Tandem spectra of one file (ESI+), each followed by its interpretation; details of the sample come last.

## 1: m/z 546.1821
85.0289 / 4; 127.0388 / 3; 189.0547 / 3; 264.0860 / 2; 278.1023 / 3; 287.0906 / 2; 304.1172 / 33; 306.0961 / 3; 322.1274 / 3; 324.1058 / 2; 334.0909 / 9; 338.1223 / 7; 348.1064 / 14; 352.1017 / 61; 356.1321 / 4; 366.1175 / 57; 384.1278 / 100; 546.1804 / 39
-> Formula candidates: C23H32NO14+ (score 0.38, explains 87%); C24H36NO9S2+ (score 0.12, explains 95%). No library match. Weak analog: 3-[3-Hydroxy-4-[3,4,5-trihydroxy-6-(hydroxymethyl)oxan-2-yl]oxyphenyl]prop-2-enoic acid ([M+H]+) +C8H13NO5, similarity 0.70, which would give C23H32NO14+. Retention 2.3 min.

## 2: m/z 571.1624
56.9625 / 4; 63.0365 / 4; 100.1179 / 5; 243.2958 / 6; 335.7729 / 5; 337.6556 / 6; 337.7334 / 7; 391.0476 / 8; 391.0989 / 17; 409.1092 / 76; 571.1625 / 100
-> Ion C23H32NaO15+, likely [M+Na]+ of C23H32O15; structure open. Retention 2.3 min.
Peaks:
- m/z 571.1625 precursor
- m/z 409.1092 C17H22NaO10+ (C6H10O5 lost)
- m/z 391.0989 C17H20NaO9+ (C6H12O6 lost)
- m/z 391.0476 C12H16NaO13+ (C11H16O2 lost)
Possible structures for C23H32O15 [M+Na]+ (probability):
- Sibiricose A6, COc1cc(C=CC(=O)OC2C(O)C(CO)OC2(CO)OC2OC(CO)C(O)C(O)C2O)cc(OC)c1O 16%
- other 84%

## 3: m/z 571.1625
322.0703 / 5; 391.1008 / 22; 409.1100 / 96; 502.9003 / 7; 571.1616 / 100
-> [M+Na]+ of C23H32O15; probably Sibiricose A1, COc1cc(C=CC(=O)OCC2OC(OC3(CO)OC(CO)C(O)C3O)C(O)C(O)C2O)cc(OC)c1O or a near isomer. Retention 2.3 min.
Peaks:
- m/z 571.1616 precursor
- m/z 409.1100 C17H22NaO10+ (C6H10O5 lost)
Possible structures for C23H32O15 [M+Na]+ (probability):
- Sibiricose A6, COc1cc(C=CC(=O)OC2C(O)C(CO)OC2(CO)OC2OC(CO)C(O)C(O)C2O)cc(OC)c1O 29%
- Sibiricose A1, COc1cc(C=CC(=O)OCC2OC(OC3(CO)OC(CO)C(O)C3O)C(O)C(O)C2O)cc(OC)c1O 9%
- COc1cc(C=CC(=O)OC2C(O)C(CO)OC2(CO)OC2OC(CO)C(O)C(O)C2O)cc(O)c1OC (in silico) 5%
- other 57%

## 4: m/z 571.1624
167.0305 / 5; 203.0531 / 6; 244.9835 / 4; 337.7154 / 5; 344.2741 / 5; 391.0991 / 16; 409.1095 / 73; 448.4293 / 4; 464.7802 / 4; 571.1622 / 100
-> [M+Na]+ of C23H32O15; probably Sibiricose A1, COc1cc(C=CC(=O)OCC2OC(OC3(CO)OC(CO)C(O)C3O)C(O)C(O)C2O)cc(OC)c1O or a near isomer. Retention 2.4 min.
Peaks:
- m/z 571.1622 precursor
- m/z 409.1095 C17H22NaO10+ (C6H10O5 lost)
- m/z 391.0991 C17H20NaO9+ (C6H12O6 lost)
- m/z 203.0531 C6H12NaO6+
- m/z 167.0305 C6H8NaO4+
Possible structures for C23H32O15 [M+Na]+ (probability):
- Sibiricose A6, COc1cc(C=CC(=O)OC2C(O)C(CO)OC2(CO)OC2OC(CO)C(O)C(O)C2O)cc(OC)c1O 13%
- Sibiricose A1, COc1cc(C=CC(=O)OCC2OC(OC3(CO)OC(CO)C(O)C3O)C(O)C(O)C2O)cc(OC)c1O 4%
- other 83%

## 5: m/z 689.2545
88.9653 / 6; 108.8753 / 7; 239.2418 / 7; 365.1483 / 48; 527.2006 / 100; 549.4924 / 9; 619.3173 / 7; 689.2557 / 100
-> Losses from the precursor: C6H10O5 to 527.2006, C12H20O10 to 365.1483. Formula candidates: C33H41N2O14+ (score 0.13, explains 56%). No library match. Retention 2.0 min.

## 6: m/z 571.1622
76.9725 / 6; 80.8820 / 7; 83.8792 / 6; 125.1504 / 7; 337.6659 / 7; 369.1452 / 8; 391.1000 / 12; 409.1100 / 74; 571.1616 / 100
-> Ion C23H32NaO15+, likely [M+Na]+ of C23H32O15; structure open. Retention 2.1 min.
Peaks:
- m/z 571.1616 precursor
- m/z 409.1100 C17H22NaO10+ (C6H10O5 lost)
- m/z 391.1000 C17H20NaO9+ (C6H12O6 lost)
Possible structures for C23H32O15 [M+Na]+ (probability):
- Sibiricose A6, COc1cc(C=CC(=O)OC2C(O)C(CO)OC2(CO)OC2OC(CO)C(O)C(O)C2O)cc(OC)c1O 14%
- other 86%

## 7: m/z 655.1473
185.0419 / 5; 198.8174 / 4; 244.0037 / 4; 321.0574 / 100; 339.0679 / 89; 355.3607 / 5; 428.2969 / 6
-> Tentative composition C26H32NaO18+. Class: Benzene and substituted derivatives. Retention 2.1 min.
Peaks:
- m/z 339.0679 C13H16NaO9+
- m/z 321.0574 C13H14NaO8+
- m/z 185.0419 C6H10NaO5+

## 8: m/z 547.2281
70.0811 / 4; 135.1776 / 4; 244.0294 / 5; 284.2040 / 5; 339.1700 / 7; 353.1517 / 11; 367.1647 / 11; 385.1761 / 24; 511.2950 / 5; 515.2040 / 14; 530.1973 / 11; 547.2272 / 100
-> Composition C27H35N2O10+; not identified further. A better scan would help confirm this. Retention 2.1 min.

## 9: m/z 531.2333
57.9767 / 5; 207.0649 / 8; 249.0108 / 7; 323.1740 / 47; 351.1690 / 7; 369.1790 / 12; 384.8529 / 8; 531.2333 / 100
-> Tentative composition C27H35N2O9+. Retention 2.0 min.
Peaks:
- m/z 531.2333 precursor
- m/z 351.1690 C21H23N2O3+ (C6H12O6 lost)
- m/z 323.1740 C20H23N2O2+
- m/z 249.0108 C7H7NO9+•
- m/z 207.0649 C11H11O4+

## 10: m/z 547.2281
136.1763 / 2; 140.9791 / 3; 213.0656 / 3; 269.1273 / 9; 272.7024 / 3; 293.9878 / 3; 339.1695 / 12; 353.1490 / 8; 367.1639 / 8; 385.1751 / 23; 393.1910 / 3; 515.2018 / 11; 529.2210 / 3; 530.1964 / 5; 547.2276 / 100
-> Ion C27H35N2O10+, likely [M+H]+ of C27H34N2O10; structure open. Retention 2.0 min.
Peaks:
- m/z 547.2276 precursor
- m/z 515.2018 C26H31N2O9+ (CH4O lost)
- m/z 393.1910 C21H29O7+ (C6H6N2O3 lost)
- m/z 385.1751 C21H25N2O5+ (C6H10O5 lost)
- m/z 367.1639 C21H23N2O4+ (C6H12O6 lost)
- m/z 353.1490 C20H21N2O4+ (C7H14O6 lost)
- m/z 339.1695 C20H23N2O3+
- m/z 269.1273 C16H17N2O2+
- m/z 213.0656 C12H9N2O2+

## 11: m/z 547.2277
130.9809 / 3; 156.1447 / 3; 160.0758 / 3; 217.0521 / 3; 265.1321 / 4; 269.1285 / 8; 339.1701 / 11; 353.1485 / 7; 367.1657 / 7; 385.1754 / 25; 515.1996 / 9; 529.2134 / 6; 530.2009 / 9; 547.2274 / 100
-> Ion C27H35N2O10+, likely [M+H]+ of C27H34N2O10; structure open. Retention 2.0 min.
Peaks:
- m/z 547.2274 precursor
- m/z 530.2009 C27H32NO10+ (NH3 lost)
- m/z 385.1754 C21H25N2O5+ (C6H10O5 lost)
- m/z 367.1657 C21H23N2O4+ (C6H12O6 lost)
- m/z 353.1485 C20H21N2O4+ (C7H14O6 lost)
- m/z 339.1701 C20H23N2O3+
- m/z 269.1285 C16H17N2O2+
- m/z 160.0758 C10H10NO+

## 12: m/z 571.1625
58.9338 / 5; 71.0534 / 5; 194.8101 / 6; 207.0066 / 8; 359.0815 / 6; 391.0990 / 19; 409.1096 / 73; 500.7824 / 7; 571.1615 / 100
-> Ion C23H32NaO15+, likely [M+Na]+ of C23H32O15; structure open. Retention 2.3 min.
Peaks:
- m/z 571.1615 precursor
- m/z 409.1096 C17H22NaO10+ (C6H10O5 lost)
- m/z 391.0990 C17H20NaO9+ (C6H12O6 lost)
- m/z 359.0815 C11H19O13+
Possible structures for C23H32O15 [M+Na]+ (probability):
- Sibiricose A6, COc1cc(C=CC(=O)OC2C(O)C(CO)OC2(CO)OC2OC(CO)C(O)C(O)C2O)cc(OC)c1O 20%
- Sibiricose A1, COc1cc(C=CC(=O)OCC2OC(OC3(CO)OC(CO)C(O)C3O)C(O)C(O)C2O)cc(OC)c1O 3%
- other 77%

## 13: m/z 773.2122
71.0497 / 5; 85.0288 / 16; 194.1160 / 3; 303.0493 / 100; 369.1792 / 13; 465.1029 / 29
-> Ion C33H41O21+, likely [M+H]+ of C33H40O21; structure open. Class: Flavonoids. Retention 2.1 min.
Peaks:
- m/z 465.1029 C21H21O12+
- m/z 303.0493 C15H11O7+
- m/z 85.0288 C4H5O2+
- m/z 71.0497 C4H7O+
Possible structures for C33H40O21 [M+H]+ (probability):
- CC1OC(OC2C(Oc3c(-c4ccc(O)c(O)c4)oc4cc(OC5OC(CO)C(O)C(O)C5O)cc(O)c4c3=O)OC(CO)C(O)C2O)C(O)C(O)C1O 8%
- CC1OC(OCC2OC(Oc3c(-c4ccc(O)cc4)oc4cc(O)c(OC5OC(CO)C(O)C(O)C5O)c(O)c4c3=O)C(O)C(O)C2O)C(O)C(O)C1O 4%
- CC1OC(OCC2OC(Oc3cc(O)c4c(=O)c(OC5OC(CO)C(O)C(O)C5O)c(-c5ccc(O)c(O)c5)oc4c3)C(O)C(O)C2O)C(O)C(O)C1O 3%
- other 85%

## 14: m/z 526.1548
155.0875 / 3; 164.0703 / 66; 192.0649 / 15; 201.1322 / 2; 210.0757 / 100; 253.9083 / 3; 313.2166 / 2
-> Tentative composition C23H28NO13+. Retention 2.4 min.
Peaks:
- m/z 210.0757 C10H12NO4+
- m/z 192.0649 C10H10NO3+
- m/z 164.0703 C9H10NO2+

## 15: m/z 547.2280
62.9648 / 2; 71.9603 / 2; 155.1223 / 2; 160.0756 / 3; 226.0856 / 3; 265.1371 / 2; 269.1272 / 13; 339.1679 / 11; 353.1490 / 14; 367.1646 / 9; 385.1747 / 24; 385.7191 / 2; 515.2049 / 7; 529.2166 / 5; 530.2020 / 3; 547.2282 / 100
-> Ion C27H35N2O10+, likely [M+H]+ of C27H34N2O10; structure open. Retention 2.1 min.
Peaks:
- m/z 547.2282 precursor
- m/z 530.2020 C27H32NO10+ (NH3 lost)
- m/z 529.2166 C27H33N2O9+ (H2O lost)
- m/z 385.1747 C21H25N2O5+ (C6H10O5 lost)
- m/z 367.1646 C21H23N2O4+ (C6H12O6 lost)
- m/z 353.1490 C20H21N2O4+ (C7H14O6 lost)
- m/z 339.1679 C17H25NO6+•
- m/z 269.1272 C16H17N2O2+
- m/z 226.0856 C14H12NO2+
- m/z 160.0756 C10H10NO+

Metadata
Organism or sample type: Phyla scaberrima
MS platform: Orbitrap Fusion
Setting: botanical garden, adult live plants
Material: stem
Title: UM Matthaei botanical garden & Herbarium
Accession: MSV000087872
